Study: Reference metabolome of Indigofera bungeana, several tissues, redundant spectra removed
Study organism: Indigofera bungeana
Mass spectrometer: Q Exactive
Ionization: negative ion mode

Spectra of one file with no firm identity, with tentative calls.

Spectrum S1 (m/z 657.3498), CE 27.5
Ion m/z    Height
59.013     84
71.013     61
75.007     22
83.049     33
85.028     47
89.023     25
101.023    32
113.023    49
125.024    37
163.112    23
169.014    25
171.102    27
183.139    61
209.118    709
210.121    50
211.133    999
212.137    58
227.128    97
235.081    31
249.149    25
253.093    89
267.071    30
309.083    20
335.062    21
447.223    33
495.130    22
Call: Ion C33H53O13-, likely [M-H]- of C33H54O13; structure open. Confidence 0.72.
Fragment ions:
  183.139 C11H19O2-
  209.118 C12H17O3-
  211.133 C12H19O3-
  227.128 C12H19O4-
  253.093 C9H17O8-

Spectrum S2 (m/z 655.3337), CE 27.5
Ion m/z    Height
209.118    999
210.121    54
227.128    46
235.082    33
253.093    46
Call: Ion C33H51O13-, likely [M-H]- of C33H52O13; structure open. Confidence 0.76.
Fragment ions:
  209.118 C12H17O3-
  227.128 C12H19O4-
  253.093 C9H17O8-

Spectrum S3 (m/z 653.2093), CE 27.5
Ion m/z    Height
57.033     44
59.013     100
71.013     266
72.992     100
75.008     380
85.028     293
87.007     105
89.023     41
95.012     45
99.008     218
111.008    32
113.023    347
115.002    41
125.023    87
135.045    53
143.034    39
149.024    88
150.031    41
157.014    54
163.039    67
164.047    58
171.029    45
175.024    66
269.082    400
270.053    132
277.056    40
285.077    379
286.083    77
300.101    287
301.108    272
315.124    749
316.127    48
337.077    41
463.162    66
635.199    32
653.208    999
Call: Ion C30H37O16-, likely [M-H]- of C30H38O16; structure open. Confidence 0.72.
Fragment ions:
  135.045 C8H7O2-
  149.024 C8H5O3-
  157.014 C6H5O5-
  175.024 C6H7O6-
  269.082 C16H13O4-
  270.053 C15H10O5-•
  277.056 C10H13O9-
  285.077 C16H13O5-
  300.101 C17H16O5-•
  301.108 C17H17O5-
  315.124 C18H19O5-
  337.077 C12H17O11-
  463.162 C23H27O10-
  635.199 C30H35O15- (loss of H2O)
  653.208 C30H37O16- precursor

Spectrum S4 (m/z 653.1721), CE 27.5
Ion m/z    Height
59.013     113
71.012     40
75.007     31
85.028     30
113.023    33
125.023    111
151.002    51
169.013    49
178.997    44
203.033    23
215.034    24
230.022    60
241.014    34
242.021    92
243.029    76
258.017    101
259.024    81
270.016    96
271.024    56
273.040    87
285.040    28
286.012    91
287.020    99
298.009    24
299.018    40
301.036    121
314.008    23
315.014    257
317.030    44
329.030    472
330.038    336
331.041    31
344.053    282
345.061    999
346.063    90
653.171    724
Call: [M-H]- of C29H34O17; a weak lead is COc1cc(-c2oc3cc(O)cc(O)c3c(=O)c2OC2OC(COC3OC(C)C(O)C(O)C3O)C(O)C(O)C2O)cc(OC)c1O or something close to it. Class: Flavonoids. Confidence 0.52.
Ranked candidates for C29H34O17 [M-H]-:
  0.28 COc1cc(-c2oc3cc(O)cc(O)c3c(=O)c2OC2OC(COC3OC(C)C(O)C(O)C3O)C(O)C(O)C2O)cc(OC)c1O
  0.72 other
Fragment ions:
  243.029 C13H7O5-
  259.024 C13H7O6-
  273.040 C14H9O6-
  301.036 C15H9O7-
  317.030 C15H9O8-
  329.030 C16H9O8-
  330.038 C16H10O8-•
  344.053 C17H12O8-•
  345.061 C17H13O8-
  653.171 C29H33O17- precursor

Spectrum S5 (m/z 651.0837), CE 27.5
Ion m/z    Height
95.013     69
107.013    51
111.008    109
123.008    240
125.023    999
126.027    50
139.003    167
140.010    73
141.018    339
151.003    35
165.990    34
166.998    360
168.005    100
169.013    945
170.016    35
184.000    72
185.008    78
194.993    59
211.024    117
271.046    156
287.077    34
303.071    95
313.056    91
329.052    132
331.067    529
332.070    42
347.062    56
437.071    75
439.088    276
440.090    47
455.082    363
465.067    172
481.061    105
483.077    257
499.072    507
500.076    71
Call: Ion C27H23O19-, likely [M-H]- of C27H24O19; structure open. Confidence 0.88.
Fragment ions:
  141.018 C6H5O4-
  211.024 C9H7O6-
  271.046 C11H11O8-
  303.071 C12H15O9-
  313.056 C13H13O9-
  329.052 C13H13O10-
  331.067 C13H15O10-
  347.062 C13H15O11-
  439.088 C19H19O12-
  455.082 C19H19O13-
  465.067 C20H17O13-
  483.077 C20H19O14-
  499.072 C20H19O15-

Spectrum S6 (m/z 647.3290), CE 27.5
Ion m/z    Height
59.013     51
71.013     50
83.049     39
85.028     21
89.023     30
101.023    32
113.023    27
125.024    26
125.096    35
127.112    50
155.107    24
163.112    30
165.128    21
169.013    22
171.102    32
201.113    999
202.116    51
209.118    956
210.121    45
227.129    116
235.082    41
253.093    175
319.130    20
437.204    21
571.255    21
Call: Ion C31H51O14-, likely [M-H]- of C31H52O14; structure open. Confidence 0.84.
Fragment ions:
  201.113 C10H17O4-
  209.118 C12H17O3-
  227.129 C12H19O4-
  235.082 C9H15O7-
  253.093 C9H17O8-

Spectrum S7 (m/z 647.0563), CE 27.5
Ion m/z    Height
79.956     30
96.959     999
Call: Reads as inorganic or metal-containing ion. Confidence 0.80.

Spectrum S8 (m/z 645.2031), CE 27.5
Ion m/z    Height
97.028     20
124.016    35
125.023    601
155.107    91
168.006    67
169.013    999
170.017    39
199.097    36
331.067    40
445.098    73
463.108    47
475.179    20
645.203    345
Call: Ion formula probably C33H33N4O8S-. Confidence 0.51.
Fragment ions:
  125.023 C4H3N3O2-•
  645.203 C33H33N4O8S- precursor

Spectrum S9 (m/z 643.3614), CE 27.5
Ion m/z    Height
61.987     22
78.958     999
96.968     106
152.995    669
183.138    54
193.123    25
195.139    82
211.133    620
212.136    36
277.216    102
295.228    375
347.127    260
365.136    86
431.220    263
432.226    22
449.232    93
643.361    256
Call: Ion formula probably C33H56O10P-.

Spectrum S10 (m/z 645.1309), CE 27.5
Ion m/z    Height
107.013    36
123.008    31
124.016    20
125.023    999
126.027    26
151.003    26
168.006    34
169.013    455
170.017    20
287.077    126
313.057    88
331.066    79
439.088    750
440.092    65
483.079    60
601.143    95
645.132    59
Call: Ion C26H29O19-, likely [M-H]- of C26H30O19; structure open. Confidence 0.74.
Fragment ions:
  169.013 C7H5O5-
  287.077 C12H15O8-
  313.057 C13H13O9-
  331.066 C13H15O10-
  439.088 C19H19O12-
  483.079 C20H19O14-
  601.143 C25H29O17- (loss of CO2)
  645.132 C26H29O19- precursor

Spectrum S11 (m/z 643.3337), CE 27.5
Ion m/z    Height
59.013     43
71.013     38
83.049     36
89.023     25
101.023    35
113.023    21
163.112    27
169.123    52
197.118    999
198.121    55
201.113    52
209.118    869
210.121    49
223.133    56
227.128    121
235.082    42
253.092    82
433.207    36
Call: Ion C32H51O13-, likely [M-H]- of C32H52O13; structure open. Confidence 0.72.
Fragment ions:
  169.123 C10H17O2-
  197.118 C11H17O3-
  201.113 C10H17O4-
  209.118 C12H17O3-
  223.133 C13H19O3-
  227.128 C12H19O4-
  235.082 C9H15O7-
  253.092 C9H17O8-

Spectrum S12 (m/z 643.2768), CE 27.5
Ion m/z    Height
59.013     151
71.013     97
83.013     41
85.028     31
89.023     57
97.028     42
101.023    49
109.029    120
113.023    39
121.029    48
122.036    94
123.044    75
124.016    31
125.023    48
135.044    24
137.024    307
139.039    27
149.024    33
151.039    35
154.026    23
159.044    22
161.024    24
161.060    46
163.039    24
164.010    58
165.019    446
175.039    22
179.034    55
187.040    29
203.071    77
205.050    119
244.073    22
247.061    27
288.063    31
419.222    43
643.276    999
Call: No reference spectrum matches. Ranked ion formulas (unconfirmed): C35H39N4O8- (100% of fragment height). Low-mass fragments fit 122.036 C5H4N3O-.

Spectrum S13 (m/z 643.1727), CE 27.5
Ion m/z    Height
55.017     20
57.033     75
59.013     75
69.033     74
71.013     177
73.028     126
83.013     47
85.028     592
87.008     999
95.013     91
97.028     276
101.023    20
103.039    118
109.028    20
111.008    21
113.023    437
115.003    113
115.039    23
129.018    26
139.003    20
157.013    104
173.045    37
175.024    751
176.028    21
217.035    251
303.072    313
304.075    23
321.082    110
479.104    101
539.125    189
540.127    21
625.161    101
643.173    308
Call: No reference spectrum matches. No confident formula.

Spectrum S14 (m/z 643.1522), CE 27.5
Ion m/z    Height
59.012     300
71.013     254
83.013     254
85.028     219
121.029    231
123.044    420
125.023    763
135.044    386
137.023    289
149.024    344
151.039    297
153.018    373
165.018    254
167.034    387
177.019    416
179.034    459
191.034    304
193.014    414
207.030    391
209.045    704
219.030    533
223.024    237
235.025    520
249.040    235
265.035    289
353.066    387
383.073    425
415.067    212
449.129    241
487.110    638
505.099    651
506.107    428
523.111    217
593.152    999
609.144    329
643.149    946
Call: Ion C27H31O18-, likely [M-H]- of C27H32O18; structure open.

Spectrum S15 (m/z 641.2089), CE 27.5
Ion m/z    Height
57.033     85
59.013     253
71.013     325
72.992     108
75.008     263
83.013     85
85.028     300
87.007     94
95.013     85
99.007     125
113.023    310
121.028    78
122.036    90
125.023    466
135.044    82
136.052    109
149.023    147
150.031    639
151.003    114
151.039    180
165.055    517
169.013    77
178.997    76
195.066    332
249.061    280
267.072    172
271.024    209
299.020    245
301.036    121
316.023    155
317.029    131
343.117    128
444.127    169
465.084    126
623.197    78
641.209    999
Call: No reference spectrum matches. No confident formula. Low-mass fragments fit 150.031 C6H4N3O2-, 122.036 C5H4N3O-.

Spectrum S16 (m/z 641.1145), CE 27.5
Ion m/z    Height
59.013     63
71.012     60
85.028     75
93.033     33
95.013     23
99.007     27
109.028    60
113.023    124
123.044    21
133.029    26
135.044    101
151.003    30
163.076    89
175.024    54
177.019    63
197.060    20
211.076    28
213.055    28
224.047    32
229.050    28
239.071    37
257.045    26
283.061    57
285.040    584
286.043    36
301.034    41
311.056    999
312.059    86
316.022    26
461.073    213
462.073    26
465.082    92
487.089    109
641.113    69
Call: Ion formula probably C30H25O16-. Confidence 0.88.
Fragment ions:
  175.024 C6H7O6-
  177.019 C9H5O4-
  283.061 C16H11O5-
  285.040 C15H9O6-
  311.056 C17H11O6-
  461.073 C21H17O12-
  465.082 C24H17O10-
  487.089 C23H19O12-
  641.113 C30H25O16- precursor
